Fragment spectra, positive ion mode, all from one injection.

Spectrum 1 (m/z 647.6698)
++++, above 50% of base peak	219.2106 [C16H27+]; 57.0707 [C4H9+]; 71.0862 [C5H11+]; 83.0861 [C6H11+]; 135.1168 [C10H15+]; 85.1017 [C6H13+]; 237.2211 [C16H29O+]; 97.1016 [C7H13+]
+++, 15-50%	149.1325 [C11H17+]; 69.0706 [C5H9+]; 121.1013 [C9H13+]; 81.0705 [C6H9+]; 95.0860 [C7H11+]; 163.1481 [C12H19+]; 139.1118 [C9H15O+]; 153.1273 [C10H17O+]; 109.1015 [C8H13+]; 97.0652 [C6H9O+]; 125.0962 [C8H13O+]; 167.1430 [C11H19O+]; 123.1170 [C9H15+]; 107.0859 [C8H11+]; 111.1172 [C8H15+]; 111.0807 [C7H11O+]; 177.1637 [C13H21+]
++, 4-15%	67.0549 [C5H7+]; 137.1325 [C10H17+]; 181.1587 [C12H21O+]
ID: Tentative composition C44H87O2+. (p = 0.53). Retention 27.3 min.
Structure candidates for C44H86O2 [M+H]+, most likely first: 17% octacosyl (Z)-hexadec-9-enoate, CCCCCCC=CCCCCCCCC(=O)OCCCCCCCCCCCCCCCCCCCCCCCCCCCC; 11% 25-methylheptacosyl (Z)-hexadec-9-enoate, CCCCCCC=CCCCCCCCC(=O)OCCCCCCCCCCCCCCCCCCCCCCCCC(C)CC; 4% 26-methylheptacosyl (Z)-hexadec-9-enoate, CCCCCCC=CCCCCCCCC(=O)OCCCCCCCCCCCCCCCCCCCCCCCCCC(C)C; 68% something else

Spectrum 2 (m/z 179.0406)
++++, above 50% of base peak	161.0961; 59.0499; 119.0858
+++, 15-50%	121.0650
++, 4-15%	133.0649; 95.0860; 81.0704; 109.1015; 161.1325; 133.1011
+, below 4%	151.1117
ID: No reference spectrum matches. No confident formula. Retention 27.2 min.

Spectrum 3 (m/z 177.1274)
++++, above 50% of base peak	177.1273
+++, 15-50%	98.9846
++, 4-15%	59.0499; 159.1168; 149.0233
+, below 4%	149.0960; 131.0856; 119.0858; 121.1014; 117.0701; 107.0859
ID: The ion is C12H17O+. Retention 27.2 min.

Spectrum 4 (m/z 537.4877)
++++, above 50% of base peak	93.0371; 57.0707 [C4H9+]
+++, 15-50%	71.0862 [C5H11+]; 95.0860 [C7H11+]; 75.0267; 85.1018 [C6H13+]; 81.0705 [C6H9+]; 109.1016 [C8H13+]; 83.0861 [C6H11+]; 69.0706 [C5H9+]; 97.1016 [C7H13+]
++, 4-15%	123.1170 [C9H15+]; 282.2788; 67.0549 [C5H7+]; 111.1171 [C8H15+]; 300.0614; 243.2318 [C15H31O2+]; 299.0621; 55.0550 [C4H7+]; 137.1326 [C10H17+]; 225.2214 [C15H29O+]
+, below 4%	99.1175; 117.0371; 131.0526; 151.1483; 91.0581
ID: The ion is C34H65O4+. Class: Glycerolipids. (p = 1.00). Retention 27.3 min.

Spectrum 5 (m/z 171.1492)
++++, above 50% of base peak	171.1491 [C9H19N2O+ (precursor)]
+++, 15-50%	89.0715 [C3H9N2O+ (C6H10 lost)]; 72.0450 [C3H6NO+ (C6H13N lost)]
++, 4-15%	83.0861 [C6H11+ (C3H8N2O lost)]; 125.0962 [C8H13O+ (CH6N2 lost)]; 58.0659 [C3H8N+]; 69.0705 [C5H9+]; 107.0859 [C8H11+ (CH8N2O lost)]
+, below 4%	153.0910; 97.1016 [C7H13+ (C2H6N2O lost)]; 95.0861 [C7H11+ (C2H8N2O lost)]; 153.1274; 55.0551 [C4H7+]; 97.0654 [C6H9O+ (C3H10N2 lost)]; 93.0703 [C7H9+ (C2H10N2O lost)]; 135.1167; 111.0444; 81.0704; 111.0808; 135.0804; 71.0497; 83.0497
ID: [M+H]+ of C9H18N2O; a weak lead is 3-Cyclohexyl-1,1-dimethylurea, CN(C)C(=O)NC1CCCCC1 or something close to it. (p = 0.54). Retention 27.3 min.
Structure candidates for C9H18N2O [M+H]+, most likely first: 31% 3-Cyclohexyl-1,1-dimethylurea, CN(C)C(=O)NC1CCCCC1; 69% something else

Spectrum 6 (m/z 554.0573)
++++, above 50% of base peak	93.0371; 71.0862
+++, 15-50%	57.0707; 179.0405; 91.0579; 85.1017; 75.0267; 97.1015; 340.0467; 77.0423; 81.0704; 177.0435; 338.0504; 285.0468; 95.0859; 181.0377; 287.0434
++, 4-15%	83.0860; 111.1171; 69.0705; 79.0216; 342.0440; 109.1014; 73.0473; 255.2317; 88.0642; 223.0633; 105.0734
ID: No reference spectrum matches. No confident formula. By mass alone: 111.1171 C8H15+, 109.1014 C8H13+, 97.1015 C7H13+, 95.0859 C7H11+, 85.1017 C6H13+, 83.0860 C6H11+, 81.0704 C6H9+, 71.0862 C5H11+, 69.0705 C5H9+. Retention 27.3 min.

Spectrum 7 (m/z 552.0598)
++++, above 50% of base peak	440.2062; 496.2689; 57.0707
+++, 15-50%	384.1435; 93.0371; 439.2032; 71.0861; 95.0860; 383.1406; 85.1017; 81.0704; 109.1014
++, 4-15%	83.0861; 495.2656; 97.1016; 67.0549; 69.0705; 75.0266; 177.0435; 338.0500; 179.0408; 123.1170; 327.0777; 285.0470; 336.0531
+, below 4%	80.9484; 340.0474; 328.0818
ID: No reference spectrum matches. No confident formula. By mass alone: 123.1170 C9H15+, 109.1014 C8H13+, 97.1016 C7H13+, 95.0860 C7H11+, 85.1017 C6H13+, 83.0861 C6H11+, 81.0704 C6H9+, 71.0861 C5H11+, 69.0705 C5H9+, 67.0549 C5H7+. Retention 27.3 min.

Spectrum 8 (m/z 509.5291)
++++, above 50% of base peak	57.0707 [C4H9+]; 93.0371; 71.0862 [C5H11+]; 257.2473 [C16H33O2+]; 85.1017 [C6H13+]
+++, 15-50%	75.0267; 89.0602; 103.0758 [C5H11O2+]; 95.0860 [C7H11+]; 83.0861 [C6H11+]; 69.0706 [C5H9+]; 81.0704 [C6H9+]; 285.2784
++, 4-15%	229.2162 [C14H29O2+]; 97.1016 [C7H13+]; 117.0914 [C6H13O2+]; 109.1015 [C8H13+]; 55.0551 [C4H7+]; 67.0549 [C5H7+]; 131.1069 [C7H15O2+]; 111.1172 [C8H15+]; 123.1171 [C9H15+]; 187.1691 [C11H23O2+]; 173.1535 [C10H21O2+]; 99.1172 [C7H15+]; 201.1851 [C12H25O2+]; 101.0601 [C5H9O2+]; 149.1327 [C11H17+]
ID: [M+H]+ of C34H68O2; a weak lead is 19-methylhenicosyl dodecanoate, CCCCCCCCCCCC(=O)OCCCCCCCCCCCCCCCCCCC(C)CC or something close to it. (p = 0.50). Retention 27.2 min.

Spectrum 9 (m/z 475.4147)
++++, above 50% of base peak	107.0495 [C7H7O+]
+++, 15-50%	149.0597 [C9H9O2+]; 163.1117 [C11H15O+]
++, 4-15%	57.0707 [C4H9+]; 71.0862 [C5H11+]; 85.1017 [C6H13+]
+, below 4%	121.0650
ID: Likely octadecyl 3-(3-tert-butyl-4-hydroxyphenyl)propanoate, CCCCCCCCCCCCCCCCCCOC(=O)CCc1ccc(O)c(C(C)(C)C)c1 or a close isomer (C31H54O3, [M+H]+). Class: Fatty Acyls. (p = 0.71). Retention 27.1 min.
Structure candidates for C31H54O3 [M+H]+, most likely first: 71% octadecyl 3-(3-tert-butyl-4-hydroxyphenyl)propanoate, CCCCCCCCCCCCCCCCCCOC(=O)CCc1ccc(O)c(C(C)(C)C)c1; 4% tetradecyl 3-(3,5-ditert-butyl-4-hydroxyphenyl)propanoate, CCCCCCCCCCCCCCOC(=O)CCc1cc(C(C)(C)C)c(O)c(C(C)(C)C)c1; 25% something else

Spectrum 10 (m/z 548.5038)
++++, above 50% of base peak	107.0495 [C7H7O+]; 149.0597 [C9H9O2+]
+++, 15-50%	167.0702 [C9H11O3+]
++, 4-15%	163.1117 [C11H15O+]; 57.0707 [C4H9+]; 71.0862 [C5H11+]; 85.1017 [C6H13+]; 205.1223 [C13H17O2+]; 80.9484
+, below 4%	219.1743
ID: Likely Irganox 1076, CCCCCCCCCCCCCCCCCCOC(=O)CCc1cc(C(C)(C)C)c(O)c(C(C)(C)C)c1 or a close isomer (C35H62O3, [M+NH4]+). (p = 0.83). Retention 27.0 min.
Structure candidates for C35H62O3 [M+NH4]+, most likely first: 83% Irganox 1076, CCCCCCCCCCCCCCCCCCOC(=O)CCc1cc(C(C)(C)C)c(O)c(C(C)(C)C)c1; 17% something else

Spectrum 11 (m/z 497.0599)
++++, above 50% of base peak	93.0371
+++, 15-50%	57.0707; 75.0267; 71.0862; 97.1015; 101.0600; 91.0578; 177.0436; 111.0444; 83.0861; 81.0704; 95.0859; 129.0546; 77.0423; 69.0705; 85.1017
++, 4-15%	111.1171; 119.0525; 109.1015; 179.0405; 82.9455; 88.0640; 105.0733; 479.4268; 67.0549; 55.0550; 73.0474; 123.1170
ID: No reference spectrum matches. No confident formula. By mass alone: 129.0546 C6H9O3+, 123.1170 C9H15+, 111.1171 C8H15+, 111.0444 C6H7O2+, 109.1015 C8H13+, 101.0600 C5H9O2+, 97.1015 C7H13+, 95.0859 C7H11+, 85.1017 C6H13+, 83.0861 C6H11+, 81.0704 C6H9+, 71.0862 C5H11+, 69.0705 C5H9+, 67.0549 C5H7+. Retention 27.3 min.

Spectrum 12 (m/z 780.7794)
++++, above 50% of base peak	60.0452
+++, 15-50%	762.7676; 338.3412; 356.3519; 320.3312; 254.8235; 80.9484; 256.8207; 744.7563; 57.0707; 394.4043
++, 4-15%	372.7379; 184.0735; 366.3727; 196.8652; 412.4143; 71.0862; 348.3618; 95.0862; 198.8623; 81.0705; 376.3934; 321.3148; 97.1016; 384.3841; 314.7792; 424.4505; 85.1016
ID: Likely the lipid Cer 50:0;O3 (C50H101NO4, [M+H]+). Retention 27.0 min.

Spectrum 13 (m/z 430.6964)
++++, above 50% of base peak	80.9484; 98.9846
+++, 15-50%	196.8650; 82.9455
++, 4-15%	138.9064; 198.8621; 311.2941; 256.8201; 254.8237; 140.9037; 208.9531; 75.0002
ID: Likely inorganic or metal-containing ion. (p = 0.80). Retention 27.2 min.

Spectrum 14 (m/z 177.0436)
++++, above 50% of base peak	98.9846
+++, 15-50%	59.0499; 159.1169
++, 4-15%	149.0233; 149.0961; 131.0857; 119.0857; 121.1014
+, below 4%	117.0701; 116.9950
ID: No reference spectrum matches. No confident formula. By mass alone: 149.0233 C8H5O3+. Retention 27.1 min.

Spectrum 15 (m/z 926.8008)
++++, above 50% of base peak	109.1015 [C8H13+]; 95.0860 [C7H11+]; 81.0705 [C6H9+]; 71.0862 [C5H11+]; 67.0549 [C5H7+]; 579.5340; 97.1017 [C7H13+]
+++, 15-50%	83.0861 [C6H11+]; 85.1017 [C6H13+]; 123.1170 [C9H15+]; 69.0705 [C5H9+]; 467.3733 [C28H51O5+]; 495.4046 [C30H55O5+]; 125.0962 [C8H13O+]; 423.3470 [C26H47O4+]; 173.1171 [C9H17O3+]; 239.2369 [C16H31O+]; 111.1172 [C8H15+]; 355.2840
++, 4-15%	137.1325 [C10H17+]; 313.2733; 227.1279 [C12H19O4+]; 333.0753; 107.0859 [C8H11+]; 395.3152; 341.3048; 79.0548 [C6H7+]; 383.3149
ID: Tentative composition C55H108NO9+. (p = 0.59). Retention 27.2 min.

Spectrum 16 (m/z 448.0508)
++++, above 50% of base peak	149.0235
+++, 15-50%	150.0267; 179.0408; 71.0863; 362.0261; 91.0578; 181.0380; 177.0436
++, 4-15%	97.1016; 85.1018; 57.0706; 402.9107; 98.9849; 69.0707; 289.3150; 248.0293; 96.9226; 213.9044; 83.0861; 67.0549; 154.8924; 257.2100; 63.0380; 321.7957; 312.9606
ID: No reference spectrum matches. No confident formula. By mass alone: 97.1016 C7H13+, 85.1018 C6H13+, 83.0861 C6H11+, 67.0549 C5H7+. Retention 27.1 min.

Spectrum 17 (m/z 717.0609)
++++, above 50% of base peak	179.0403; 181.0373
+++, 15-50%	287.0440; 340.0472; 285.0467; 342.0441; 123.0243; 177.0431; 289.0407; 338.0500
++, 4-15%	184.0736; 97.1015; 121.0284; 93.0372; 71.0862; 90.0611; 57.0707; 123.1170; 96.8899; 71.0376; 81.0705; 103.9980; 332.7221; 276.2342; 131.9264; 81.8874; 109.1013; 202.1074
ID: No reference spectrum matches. No confident formula. By mass alone: 123.1170 C9H15+, 121.0284 C7H5O2+, 97.1015 C7H13+, 81.0705 C6H9+, 71.0862 C5H11+. Retention 27.2 min.

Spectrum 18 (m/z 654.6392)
++++, above 50% of base peak	125.0962 [C8H13O+]; 189.1121 [C9H17O4+]
+++, 15-50%	97.1016 [C7H13+]; 83.0861 [C6H11+]
++, 4-15%	171.1016 [C9H15O3+]; 153.0910 [C9H13O2+]; 107.0858 [C8H11+]; 71.0862 [C5H11+]; 109.1016 [C8H13+]; 57.0707 [C4H9+]; 173.1173 [C9H17O3+]; 85.1017 [C6H13+]; 143.1067 [C8H15O2+]; 55.0550 [C4H7+]; 67.9042; 135.0806 [C9H11O+]; 67.0550 [C5H7+]; 155.1069 [C9H15O2+]; 69.0705 [C5H9+]; 81.0704 [C6H9+]; 95.0857 [C7H11+]
+, below 4%	93.0703; 69.0341
ID: C41H84NO4+; most likely C41H80O4 as [M+NH4]+. No structure assigned. Class: Fatty Acyls. (p = 0.96). Retention 27.1 min.
Structure candidates for C41H80O4 [M+NH4]+, most likely first: 24% dihexadecyl nonanedioate, CCCCCCCCCCCCCCCCOC(=O)CCCCCCCC(=O)OCCCCCCCCCCCCCCCC; 10% bis(14-methylpentadecyl) nonanedioate, CC(C)CCCCCCCCCCCCCOC(=O)CCCCCCCC(=O)OCCCCCCCCCCCCCC(C)C; 8% bis(2-hexyldecyl) nonanedioate, CCCCCCCCC(CCCCCC)COC(=O)CCCCCCCC(=O)OCC(CCCCCC)CCCCCCCC; 58% something else

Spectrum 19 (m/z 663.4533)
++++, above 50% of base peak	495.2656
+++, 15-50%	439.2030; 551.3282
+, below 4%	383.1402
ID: Likely Tris(2,4-di-tert-butylphenyl)phosphate, CC(C)(C)c1ccc(OP(=O)(Oc2ccc(C(C)(C)C)cc2C(C)(C)C)Oc2ccc(C(C)(C)C)cc2C(C)(C)C)c(C(C)(C)C)c1 (C42H63O4P, [M+H]+). Retention 27.2 min.

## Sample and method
Source given for the study: Bathymodiolus antarcticus|1684310
Acquired on: Q Exactive
Preparation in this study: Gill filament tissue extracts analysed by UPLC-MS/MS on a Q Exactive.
Material: gill filament
Project: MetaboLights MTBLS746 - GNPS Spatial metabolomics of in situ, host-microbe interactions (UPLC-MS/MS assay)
